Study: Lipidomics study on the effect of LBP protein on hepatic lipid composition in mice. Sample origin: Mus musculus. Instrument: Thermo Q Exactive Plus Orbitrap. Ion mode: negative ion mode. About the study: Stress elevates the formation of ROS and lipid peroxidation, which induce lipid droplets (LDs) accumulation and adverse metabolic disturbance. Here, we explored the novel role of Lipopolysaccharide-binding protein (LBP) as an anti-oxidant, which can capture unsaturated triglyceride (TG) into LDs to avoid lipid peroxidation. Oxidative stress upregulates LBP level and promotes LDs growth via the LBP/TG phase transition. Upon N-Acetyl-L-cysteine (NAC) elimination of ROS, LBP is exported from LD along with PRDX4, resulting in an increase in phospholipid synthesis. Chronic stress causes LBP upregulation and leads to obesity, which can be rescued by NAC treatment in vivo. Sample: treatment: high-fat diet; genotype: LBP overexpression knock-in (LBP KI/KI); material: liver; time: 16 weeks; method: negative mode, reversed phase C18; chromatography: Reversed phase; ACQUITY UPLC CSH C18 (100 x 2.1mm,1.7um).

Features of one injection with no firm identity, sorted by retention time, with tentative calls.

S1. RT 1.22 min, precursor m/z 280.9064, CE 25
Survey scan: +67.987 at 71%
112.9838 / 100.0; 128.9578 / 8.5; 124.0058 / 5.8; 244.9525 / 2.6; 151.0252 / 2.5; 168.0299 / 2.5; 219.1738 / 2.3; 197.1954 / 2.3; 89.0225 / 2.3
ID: Likely inorganic or metal-containing ion. A better scan would help confirm this. (p = 0.78)

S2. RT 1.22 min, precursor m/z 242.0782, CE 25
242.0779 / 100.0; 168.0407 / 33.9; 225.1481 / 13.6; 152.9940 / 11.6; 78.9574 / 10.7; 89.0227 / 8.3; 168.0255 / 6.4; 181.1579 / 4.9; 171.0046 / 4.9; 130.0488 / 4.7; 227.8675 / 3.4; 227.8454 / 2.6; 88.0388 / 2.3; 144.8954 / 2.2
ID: Composition C7H17NO6P-; not identified further. A better scan would help confirm this.

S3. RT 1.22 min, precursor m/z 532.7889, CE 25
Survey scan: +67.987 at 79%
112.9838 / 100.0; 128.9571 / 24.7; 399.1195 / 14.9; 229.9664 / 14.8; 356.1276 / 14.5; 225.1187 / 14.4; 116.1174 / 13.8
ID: Likely inorganic or metal-containing ion. A better scan would help confirm this. (p = 0.78)

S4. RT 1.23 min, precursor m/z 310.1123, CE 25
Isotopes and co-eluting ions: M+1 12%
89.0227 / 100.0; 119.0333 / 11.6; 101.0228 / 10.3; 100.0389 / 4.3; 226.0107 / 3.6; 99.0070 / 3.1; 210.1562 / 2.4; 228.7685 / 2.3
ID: Tentative composition C11H20NO9-. Some main peaks are unassigned, so the spectrum may be mixed.

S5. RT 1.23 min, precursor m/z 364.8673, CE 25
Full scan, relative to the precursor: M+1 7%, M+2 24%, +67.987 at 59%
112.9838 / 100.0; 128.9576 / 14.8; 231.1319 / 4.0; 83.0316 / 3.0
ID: Likely inorganic or metal-containing ion. (p = 0.65)

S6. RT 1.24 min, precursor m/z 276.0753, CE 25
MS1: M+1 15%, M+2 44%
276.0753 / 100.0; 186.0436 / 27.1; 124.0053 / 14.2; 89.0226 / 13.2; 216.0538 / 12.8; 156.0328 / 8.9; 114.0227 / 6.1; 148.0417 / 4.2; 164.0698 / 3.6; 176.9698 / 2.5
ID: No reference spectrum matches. No confident formula. Mass differences fit C2H4O2 to 216.0538, C6H10O5 to 114.0227.

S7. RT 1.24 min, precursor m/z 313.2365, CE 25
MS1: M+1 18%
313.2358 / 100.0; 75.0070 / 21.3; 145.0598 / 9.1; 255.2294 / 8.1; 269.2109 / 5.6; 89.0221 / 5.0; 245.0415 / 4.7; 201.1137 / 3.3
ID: Composition C18H33O4-; not identified further. A better scan would help confirm this.

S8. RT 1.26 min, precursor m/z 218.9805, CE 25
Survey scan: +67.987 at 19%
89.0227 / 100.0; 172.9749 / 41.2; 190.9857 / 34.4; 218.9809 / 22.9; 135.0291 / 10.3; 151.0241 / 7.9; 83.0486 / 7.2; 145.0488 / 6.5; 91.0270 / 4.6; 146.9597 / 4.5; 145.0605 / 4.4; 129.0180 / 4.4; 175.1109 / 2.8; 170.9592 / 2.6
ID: Likely inorganic or metal-containing ion. (p = 0.80)

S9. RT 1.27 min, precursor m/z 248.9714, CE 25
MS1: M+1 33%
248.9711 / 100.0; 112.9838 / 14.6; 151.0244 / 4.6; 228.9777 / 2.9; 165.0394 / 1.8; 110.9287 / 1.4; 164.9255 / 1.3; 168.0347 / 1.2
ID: Likely inorganic or metal-containing ion. (p = 0.65)

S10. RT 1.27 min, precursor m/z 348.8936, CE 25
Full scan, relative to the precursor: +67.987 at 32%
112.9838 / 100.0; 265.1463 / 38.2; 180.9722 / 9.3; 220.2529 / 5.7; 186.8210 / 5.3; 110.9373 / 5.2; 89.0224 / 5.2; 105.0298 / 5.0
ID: Likely inorganic or metal-containing ion. (p = 0.80)

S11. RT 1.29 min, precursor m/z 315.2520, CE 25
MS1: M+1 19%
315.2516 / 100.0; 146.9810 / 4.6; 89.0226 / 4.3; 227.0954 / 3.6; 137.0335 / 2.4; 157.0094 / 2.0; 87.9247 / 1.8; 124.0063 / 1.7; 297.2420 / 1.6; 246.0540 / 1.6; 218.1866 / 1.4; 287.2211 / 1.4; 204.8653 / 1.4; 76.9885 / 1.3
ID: Tentative composition C18H35O4-.

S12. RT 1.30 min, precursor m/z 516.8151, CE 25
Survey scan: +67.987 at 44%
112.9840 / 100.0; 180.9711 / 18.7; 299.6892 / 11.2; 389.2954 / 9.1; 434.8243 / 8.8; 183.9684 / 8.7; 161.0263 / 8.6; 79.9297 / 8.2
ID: Likely inorganic or metal-containing ion. (p = 0.65)

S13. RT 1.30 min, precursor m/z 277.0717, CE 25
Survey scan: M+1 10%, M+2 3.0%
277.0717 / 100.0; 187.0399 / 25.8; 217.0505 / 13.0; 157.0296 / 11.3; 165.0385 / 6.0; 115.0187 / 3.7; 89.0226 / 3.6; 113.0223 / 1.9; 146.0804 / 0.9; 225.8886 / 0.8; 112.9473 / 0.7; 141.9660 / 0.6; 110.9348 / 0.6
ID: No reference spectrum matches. No confident formula. Mass differences fit C2H4O2 to 217.0505, C6H10O5 to 115.0187.

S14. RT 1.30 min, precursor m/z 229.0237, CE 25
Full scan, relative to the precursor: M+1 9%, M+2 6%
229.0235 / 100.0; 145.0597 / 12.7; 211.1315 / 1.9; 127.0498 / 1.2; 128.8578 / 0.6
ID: Likely inorganic or metal-containing ion. A better scan would help confirm this. (p = 0.78)

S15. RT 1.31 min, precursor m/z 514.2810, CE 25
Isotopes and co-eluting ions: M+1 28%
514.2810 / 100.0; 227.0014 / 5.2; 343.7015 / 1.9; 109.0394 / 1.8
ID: Tentative composition C26H44NO7S-. A better scan would help confirm this.

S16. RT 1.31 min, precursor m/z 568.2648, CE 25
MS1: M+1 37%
152.9939 / 100.0 C3H6O5P-; 481.2306 / 23.5; 171.0049 / 6.3 C3H8O6P-; 78.9575 / 5.6 O3P-; 568.2695 / 4.0 precursor; 110.9276 / 3.6
ID: A weak lead: LPS 22:6, C28H44NO9P, [M-H]-. (p = 0.55)

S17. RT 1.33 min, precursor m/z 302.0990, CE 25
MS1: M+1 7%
242.0778 / 100.0 C7H17NO6P- (C2H4O2 lost); 168.0422 / 4.8 C4H11NO4P-; 218.0199 / 3.3; 253.8294 / 3.3; 131.1504 / 2.7
ID: [M+HCOO]- of C8H20NO6P, probably Glycero-3-phosphocholine, C[N+](C)(C)CCOP(=O)([O-])OCC(O)CO. (p = 0.73).
Ranked candidates for C8H20NO6P [M+HCOO]-: Glycero-3-phosphocholine, C[N+](C)(C)CCOP(=O)([O-])OCC(O)CO, p=0.73; not listed, p=0.27

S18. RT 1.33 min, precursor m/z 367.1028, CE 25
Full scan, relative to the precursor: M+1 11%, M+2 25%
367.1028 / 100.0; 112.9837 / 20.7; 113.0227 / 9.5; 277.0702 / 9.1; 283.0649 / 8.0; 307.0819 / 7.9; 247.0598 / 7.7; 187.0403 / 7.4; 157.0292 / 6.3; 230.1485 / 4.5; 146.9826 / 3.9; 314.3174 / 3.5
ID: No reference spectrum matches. No confident formula. Mass differences fit C2H4O2 to 307.0819, C6H12O6 to 187.0403.

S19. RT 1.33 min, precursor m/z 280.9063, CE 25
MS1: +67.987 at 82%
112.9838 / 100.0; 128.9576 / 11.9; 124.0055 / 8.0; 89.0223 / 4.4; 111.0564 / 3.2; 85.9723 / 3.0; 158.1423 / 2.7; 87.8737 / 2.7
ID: Likely inorganic or metal-containing ion. (p = 0.80)

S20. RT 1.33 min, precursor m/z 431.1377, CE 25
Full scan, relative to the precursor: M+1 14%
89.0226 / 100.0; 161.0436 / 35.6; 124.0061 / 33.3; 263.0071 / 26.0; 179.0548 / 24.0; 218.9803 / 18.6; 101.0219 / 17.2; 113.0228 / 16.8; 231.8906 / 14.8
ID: Tentative composition C15H27O14-. A better scan would help confirm this. Some main peaks are unassigned, so the spectrum may be mixed.

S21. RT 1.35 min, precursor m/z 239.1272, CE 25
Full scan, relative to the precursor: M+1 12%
195.1371 / 100.0 C12H19O2- (CO2 lost); 126.9032 / 41.0; 239.1275 / 19.3 precursor; 154.0618 / 17.2 C8H10O3-•; 154.9947 / 6.6; 223.0254 / 5.2; 89.0229 / 4.4 C3H5O3-; 195.1033 / 4.0; 195.1698 / 3.4; 167.1422 / 3.4; 102.9548 / 3.1; 228.7622 / 3.1; 136.9837 / 2.8
ID: Ion C13H19O4-, likely [M-H]- of C13H20O4; structure open. A better scan would help confirm this. (p = 0.92).
Ranked candidates for C13H20O4 [M-H]-: CC(C)CC(=O)C1=C(O)C(CC(C)C)OC1=O, p=0.06; CC(C)(C)C(=O)C1(O)OC(=O)C=C1C(C)(C)C (in silico), p=0.06; not listed, p=0.88

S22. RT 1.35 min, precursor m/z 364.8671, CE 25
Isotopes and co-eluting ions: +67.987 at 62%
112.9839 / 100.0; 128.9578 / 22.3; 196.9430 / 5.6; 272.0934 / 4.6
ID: Likely inorganic or metal-containing ion. A better scan would help confirm this. (p = 0.78)

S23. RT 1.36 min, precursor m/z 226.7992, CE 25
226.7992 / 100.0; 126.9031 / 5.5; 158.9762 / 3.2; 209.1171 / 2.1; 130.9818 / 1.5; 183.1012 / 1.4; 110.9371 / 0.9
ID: Likely inorganic or metal-containing ion. A better scan would help confirm this. (p = 0.78)

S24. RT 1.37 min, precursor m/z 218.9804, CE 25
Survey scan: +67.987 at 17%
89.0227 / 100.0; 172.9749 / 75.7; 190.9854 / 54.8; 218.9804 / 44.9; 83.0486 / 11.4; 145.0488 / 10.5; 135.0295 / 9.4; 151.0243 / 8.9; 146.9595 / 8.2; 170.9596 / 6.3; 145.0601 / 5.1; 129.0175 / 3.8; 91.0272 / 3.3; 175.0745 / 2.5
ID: Likely inorganic or metal-containing ion. (p = 0.80)

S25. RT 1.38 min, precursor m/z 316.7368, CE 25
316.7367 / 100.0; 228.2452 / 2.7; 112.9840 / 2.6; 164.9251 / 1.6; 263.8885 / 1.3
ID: Likely inorganic or metal-containing ion. (p = 0.65)

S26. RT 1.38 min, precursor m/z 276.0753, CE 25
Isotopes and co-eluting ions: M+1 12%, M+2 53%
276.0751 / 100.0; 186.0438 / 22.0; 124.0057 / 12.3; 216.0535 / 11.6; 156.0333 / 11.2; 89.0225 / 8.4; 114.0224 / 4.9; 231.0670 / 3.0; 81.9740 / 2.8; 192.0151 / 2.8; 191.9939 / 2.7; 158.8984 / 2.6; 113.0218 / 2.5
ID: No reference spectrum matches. No confident formula. Mass differences fit C2H4O2 to 216.0535, C6H10O5 to 114.0224.

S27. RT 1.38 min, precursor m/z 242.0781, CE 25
242.0779 / 100.0 precursor; 168.0414 / 30.8 C4H11NO4P- (C3H6O2 lost); 152.9940 / 12.6 C3H6O5P- (C4H11NO lost); 168.0259 / 12.4; 78.9573 / 9.3; 225.1472 / 8.2; 227.1896 / 5.8; 89.0228 / 5.6 C3H5O3-; 227.1672 / 4.9; 131.0814 / 3.7; 238.1250 / 3.0; 100.1339 / 2.7
ID: Composition C7H17NO6P-; not identified further. A better scan would help confirm this. (p = 0.97)

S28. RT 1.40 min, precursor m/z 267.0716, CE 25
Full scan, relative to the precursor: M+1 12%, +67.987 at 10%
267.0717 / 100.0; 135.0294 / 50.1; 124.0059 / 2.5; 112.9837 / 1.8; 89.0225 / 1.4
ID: Tentatively Inosine, O=c1nc[nH]c2c1ncn2C1OC(CO)C(O)C1O (C10H12N4O5, [M-H]-). (p = 0.61).
Ranked candidates for C10H12N4O5 [M-H]-: Inosine, O=c1nc[nH]c2c1ncn2C1OC(CO)C(O)C1O, p=0.61; not listed, p=0.39

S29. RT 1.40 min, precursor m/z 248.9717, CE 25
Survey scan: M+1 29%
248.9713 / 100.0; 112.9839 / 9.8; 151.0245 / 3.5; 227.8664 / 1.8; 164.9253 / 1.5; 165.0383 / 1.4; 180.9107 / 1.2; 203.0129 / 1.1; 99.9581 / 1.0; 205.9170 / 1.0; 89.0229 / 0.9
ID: Likely inorganic or metal-containing ion. (p = 0.65)
